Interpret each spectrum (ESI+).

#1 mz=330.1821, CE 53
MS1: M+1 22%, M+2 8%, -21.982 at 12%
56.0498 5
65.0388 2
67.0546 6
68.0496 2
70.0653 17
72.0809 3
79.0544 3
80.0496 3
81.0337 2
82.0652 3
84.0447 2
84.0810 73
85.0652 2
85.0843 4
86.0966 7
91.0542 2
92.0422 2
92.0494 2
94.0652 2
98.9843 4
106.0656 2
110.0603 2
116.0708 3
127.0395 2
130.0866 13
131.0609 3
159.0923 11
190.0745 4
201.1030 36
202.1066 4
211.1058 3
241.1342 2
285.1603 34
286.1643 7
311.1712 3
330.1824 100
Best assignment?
Ranked ion formulas (unconfirmed): C18H24N3O3+ (80% of fragment height). Top candidate: [M+H]+ of C18H23N3O3. Assuming C18H24N3O3+: fragments: 285.1603 C17H21N2O2+, 201.1030 C12H13N2O+, 84.0810 C5H10N+. Losses from the precursor: CH3NO to 285.1603. Retention time: 18.6 min.

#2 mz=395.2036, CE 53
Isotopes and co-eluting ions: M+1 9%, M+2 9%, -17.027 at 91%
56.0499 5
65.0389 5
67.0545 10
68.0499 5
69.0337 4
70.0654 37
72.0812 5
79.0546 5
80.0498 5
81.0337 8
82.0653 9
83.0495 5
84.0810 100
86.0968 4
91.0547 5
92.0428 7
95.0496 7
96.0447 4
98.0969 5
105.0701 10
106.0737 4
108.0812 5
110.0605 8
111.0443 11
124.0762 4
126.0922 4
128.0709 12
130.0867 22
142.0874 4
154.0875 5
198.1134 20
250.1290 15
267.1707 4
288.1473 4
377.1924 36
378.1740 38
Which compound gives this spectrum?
Losses from the precursor: H2O to 377.1924. Fragments with one fitting formula: 130.0867 C6H12NO2+, 128.0709 C6H10NO2+, 111.0443 C6H7O2+, 84.0810 C5H10N+, 70.0654 C4H8N+. Possible markers: 84.0810 (lysine or pipecolate immonium), 70.0654 (proline immonium). Retention time: 18.6 min.

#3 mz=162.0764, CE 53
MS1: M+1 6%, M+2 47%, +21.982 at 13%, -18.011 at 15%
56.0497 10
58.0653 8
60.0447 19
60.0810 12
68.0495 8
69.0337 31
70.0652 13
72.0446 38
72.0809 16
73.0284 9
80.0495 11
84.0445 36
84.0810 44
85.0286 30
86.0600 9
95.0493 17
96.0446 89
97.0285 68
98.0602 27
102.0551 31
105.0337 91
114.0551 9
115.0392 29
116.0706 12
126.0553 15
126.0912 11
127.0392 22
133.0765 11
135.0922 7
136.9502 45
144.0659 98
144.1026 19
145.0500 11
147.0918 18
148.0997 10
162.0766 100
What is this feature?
Losses from the precursor: H2O to 144.0659, H2O + NH3 to 127.0392, C2H4O2 to 102.0551, CH2O2 + H2O to 98.0602. Fragments with one fitting formula: 144.0659 C6H10NO3+, 96.0446 C5H6NO+, 84.0810 C5H10N+, 84.0445 C4H6NO+, 72.0446 C3H6NO+. Possible markers: 84.0810 (lysine or pipecolate immonium), 84.0445 (glutamate or glutamine fragment). Retention time: 18.6 min.

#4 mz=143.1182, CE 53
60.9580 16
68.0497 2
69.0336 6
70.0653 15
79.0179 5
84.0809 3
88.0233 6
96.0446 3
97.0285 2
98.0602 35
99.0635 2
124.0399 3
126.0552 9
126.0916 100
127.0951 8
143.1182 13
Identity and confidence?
Main product ions: 126.0916 C7H12NO+, 98.0602 C5H8NO+, 70.0653 C4H8N+, 69.0336 C4H5O+. Likely 1-(3-aminopropyl)pyrrolidin-2-one, NCCCN1CCCC1=O (C7H14N2O, [M+H]+). Confidence 0.74. The spectrum may be mixed. Retention time: 18.6 min.
Possible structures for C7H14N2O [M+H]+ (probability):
1-(3-aminopropyl)pyrrolidin-2-one, NCCCN1CCCC1=O (74%)
not listed (26%)

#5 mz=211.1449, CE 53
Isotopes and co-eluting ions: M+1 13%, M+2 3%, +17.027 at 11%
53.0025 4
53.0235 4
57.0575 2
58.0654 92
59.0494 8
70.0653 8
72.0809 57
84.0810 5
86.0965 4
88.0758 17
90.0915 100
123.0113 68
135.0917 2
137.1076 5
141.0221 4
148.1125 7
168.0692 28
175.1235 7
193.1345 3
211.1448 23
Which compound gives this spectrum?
Peaks explained: 90.0915 C4H12NO+, 88.0758 C4H10NO+, 72.0809 C4H10N+, 70.0653 C4H8N+, 59.0494 C3H7O+, 58.0654 C3H8N+. Tentative composition C11H19N2O2+. Confidence 0.86. Retention time: 18.6 min.

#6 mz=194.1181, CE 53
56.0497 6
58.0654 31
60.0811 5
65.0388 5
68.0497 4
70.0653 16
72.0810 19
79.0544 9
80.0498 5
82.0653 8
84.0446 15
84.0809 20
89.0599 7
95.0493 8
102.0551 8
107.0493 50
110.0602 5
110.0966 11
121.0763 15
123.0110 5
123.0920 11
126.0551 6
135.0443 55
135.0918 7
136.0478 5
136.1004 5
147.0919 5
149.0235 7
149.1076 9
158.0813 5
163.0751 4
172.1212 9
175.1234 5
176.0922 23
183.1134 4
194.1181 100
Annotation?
Losses from the precursor: C3H9N to 135.0443. Fragments with one fitting formula: 107.0493 C7H7O+, 84.0809 C5H10N+, 72.0810 C4H10N+, 70.0653 C4H8N+, 58.0654 C3H8N+. Possible markers: 84.0809 (lysine or pipecolate immonium), 70.0653 (proline immonium). The spectrum may be mixed. Retention time: 18.6 min.

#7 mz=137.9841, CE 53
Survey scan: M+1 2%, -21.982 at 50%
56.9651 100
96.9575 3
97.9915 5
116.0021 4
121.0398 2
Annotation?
Reads as inorganic or metal-containing ion. Confidence 0.80. Retention time: 18.7 min.

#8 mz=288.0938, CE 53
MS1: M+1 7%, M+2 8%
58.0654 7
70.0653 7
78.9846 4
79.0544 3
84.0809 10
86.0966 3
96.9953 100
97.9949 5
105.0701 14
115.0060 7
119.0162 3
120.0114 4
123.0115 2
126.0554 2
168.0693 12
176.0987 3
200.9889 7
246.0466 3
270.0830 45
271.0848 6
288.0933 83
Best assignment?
Main product ions: 270.0830 C9H20NO4S2+, 96.9953 CH5O3S+. Tentative composition C9H22NO5S2+. Confidence 0.53. Retention time: 18.7 min.

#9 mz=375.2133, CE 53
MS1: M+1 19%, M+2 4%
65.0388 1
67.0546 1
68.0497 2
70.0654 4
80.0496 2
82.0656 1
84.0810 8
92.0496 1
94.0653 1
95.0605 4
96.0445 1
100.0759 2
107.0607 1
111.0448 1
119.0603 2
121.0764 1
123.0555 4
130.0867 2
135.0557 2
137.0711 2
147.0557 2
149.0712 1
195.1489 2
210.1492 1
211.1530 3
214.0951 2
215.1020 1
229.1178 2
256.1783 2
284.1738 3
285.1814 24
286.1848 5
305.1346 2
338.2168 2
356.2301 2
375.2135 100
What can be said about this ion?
Ranked ion formulas (unconfirmed): C17H31N2O7+ (81% of fragment height). Fragments with one fitting formula: 123.0555 C6H7N2O+, 95.0605 C5H7N2+, 84.0810 C5H10N+, 80.0496 C5H6N+, 70.0654 C4H8N+. Possible markers: 84.0810 (lysine or pipecolate immonium). Retention time: 18.7 min.

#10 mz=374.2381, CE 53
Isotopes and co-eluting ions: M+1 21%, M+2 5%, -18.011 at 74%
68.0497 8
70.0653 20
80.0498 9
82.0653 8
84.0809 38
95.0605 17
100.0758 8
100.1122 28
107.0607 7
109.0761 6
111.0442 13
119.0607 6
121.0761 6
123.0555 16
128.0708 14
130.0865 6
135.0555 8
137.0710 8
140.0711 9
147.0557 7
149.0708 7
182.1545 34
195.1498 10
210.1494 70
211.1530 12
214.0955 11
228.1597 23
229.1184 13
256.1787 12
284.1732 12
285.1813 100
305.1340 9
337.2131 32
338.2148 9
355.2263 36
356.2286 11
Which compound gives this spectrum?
C18H33N2O6+; most likely C18H32N2O6 as [M+H]+. No structure assigned. The selected precursor is its M+1 isotope peak. Confidence 0.74. Retention time: 18.7 min.

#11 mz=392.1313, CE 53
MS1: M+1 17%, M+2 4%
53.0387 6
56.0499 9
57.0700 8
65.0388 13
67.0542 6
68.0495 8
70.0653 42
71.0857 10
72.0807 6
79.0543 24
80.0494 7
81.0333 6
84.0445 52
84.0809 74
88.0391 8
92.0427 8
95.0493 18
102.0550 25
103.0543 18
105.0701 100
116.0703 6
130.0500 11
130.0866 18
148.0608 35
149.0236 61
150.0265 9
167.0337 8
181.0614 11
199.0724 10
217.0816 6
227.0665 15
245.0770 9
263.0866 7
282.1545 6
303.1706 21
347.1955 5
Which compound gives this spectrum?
Ranked ion formulas (unconfirmed): C14H22N3O10+ (95% of fragment height); C15H26N3O5S2+ (92% of fragment height). Top candidate: [M+H]+ of C14H21N3O10. Assuming C14H22N3O10+: peaks explained: 105.0701 C8H9+, 84.0809 C5H10N+. Retention time: 18.7 min.

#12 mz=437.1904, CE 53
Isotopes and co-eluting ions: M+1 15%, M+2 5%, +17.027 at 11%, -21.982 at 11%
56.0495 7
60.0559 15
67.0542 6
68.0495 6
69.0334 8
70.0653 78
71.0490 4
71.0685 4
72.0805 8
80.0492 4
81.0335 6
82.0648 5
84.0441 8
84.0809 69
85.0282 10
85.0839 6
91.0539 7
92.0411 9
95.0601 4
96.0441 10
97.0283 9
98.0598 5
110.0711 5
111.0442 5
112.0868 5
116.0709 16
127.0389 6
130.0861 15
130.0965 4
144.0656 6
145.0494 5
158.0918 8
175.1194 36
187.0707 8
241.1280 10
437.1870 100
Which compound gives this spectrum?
Fragments with one fitting formula: 130.0861 C6H12NO2+, 116.0709 C5H10NO2+, 85.0282 C4H5O2+, 84.0809 C5H10N+, 70.0653 C4H8N+. Possible markers: 84.0809 (lysine or pipecolate immonium), 70.0653 (proline immonium). Retention time: 18.7 min.

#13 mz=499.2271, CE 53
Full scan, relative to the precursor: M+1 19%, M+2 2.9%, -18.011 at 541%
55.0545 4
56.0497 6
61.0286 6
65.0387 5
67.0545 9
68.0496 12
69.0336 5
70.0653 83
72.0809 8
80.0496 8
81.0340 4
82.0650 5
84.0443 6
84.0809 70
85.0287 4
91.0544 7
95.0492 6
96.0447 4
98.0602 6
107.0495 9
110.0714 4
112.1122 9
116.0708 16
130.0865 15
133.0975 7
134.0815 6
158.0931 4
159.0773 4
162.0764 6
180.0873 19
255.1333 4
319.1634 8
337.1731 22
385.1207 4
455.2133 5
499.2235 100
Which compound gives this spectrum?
Ranked ion formulas (unconfirmed): C27H35N2O5S+ (96% of fragment height). Losses from the precursor: C6H10O5 to 337.1731. Fragments with one fitting formula: 130.0865 C6H12NO2+, 116.0708 C5H10NO2+, 84.0809 C5H10N+, 70.0653 C4H8N+, 68.0496 C4H6N+. Possible markers: 84.0809 (lysine or pipecolate immonium), 70.0653 (proline immonium). Retention time: 18.7 min.

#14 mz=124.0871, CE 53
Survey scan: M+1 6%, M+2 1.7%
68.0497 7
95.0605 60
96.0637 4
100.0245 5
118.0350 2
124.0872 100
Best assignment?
Fragments: 95.0605 C5H7N2+, 68.0497 C4H6N+. C6H10N3+; most likely C6H9N3 as [M+H]+. No structure assigned. Confidence 0.88. Retention time: 18.7 min.

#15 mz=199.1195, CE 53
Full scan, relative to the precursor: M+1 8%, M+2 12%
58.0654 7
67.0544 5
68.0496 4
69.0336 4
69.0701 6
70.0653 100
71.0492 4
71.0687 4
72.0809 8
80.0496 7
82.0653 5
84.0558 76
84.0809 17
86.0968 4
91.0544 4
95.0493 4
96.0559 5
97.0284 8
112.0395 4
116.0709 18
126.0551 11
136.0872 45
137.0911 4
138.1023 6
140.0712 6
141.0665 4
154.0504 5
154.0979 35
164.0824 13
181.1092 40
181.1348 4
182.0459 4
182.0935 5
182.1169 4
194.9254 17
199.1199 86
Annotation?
Likely 2-amino-5-(1H-imidazol-2-ylamino)pentanoic acid, NC(CCCNc1ncc[nH]1)C(=O)O (C8H14N4O2, [M+H]+). Likely class: Carboxylic acids and derivatives. Confidence 0.72. Retention time: 18.7 min.
Possible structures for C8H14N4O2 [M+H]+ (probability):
2-amino-5-(1H-imidazol-2-ylamino)pentanoic acid, NC(CCCNc1ncc[nH]1)C(=O)O (72%)
not listed (28%)

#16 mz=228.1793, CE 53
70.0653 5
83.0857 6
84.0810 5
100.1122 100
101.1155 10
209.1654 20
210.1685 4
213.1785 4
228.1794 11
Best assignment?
Fragments with one fitting formula: 100.1122 C6H14N+, 83.0857 C6H11+, 70.0653 C4H8N+. The spectrum may be mixed. Retention time: 18.7 min.

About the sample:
Source given for the study: Mus musculus
Acquired on: Thermo Q Exactive Orbitrap
Study design: Germ-free NOD mice were colonized with stool microbiota from human trial participants who did or did not respond to short-chain fatty acid biotherapy. Stool metabolomes of the pups were compared between mice receiving responder and non-responder microbiota.
Run details: material: Feces; chromatography: HILIC; Merck SeQuant ZIC-pHILIC (150 x 2.1mm,5um)
Data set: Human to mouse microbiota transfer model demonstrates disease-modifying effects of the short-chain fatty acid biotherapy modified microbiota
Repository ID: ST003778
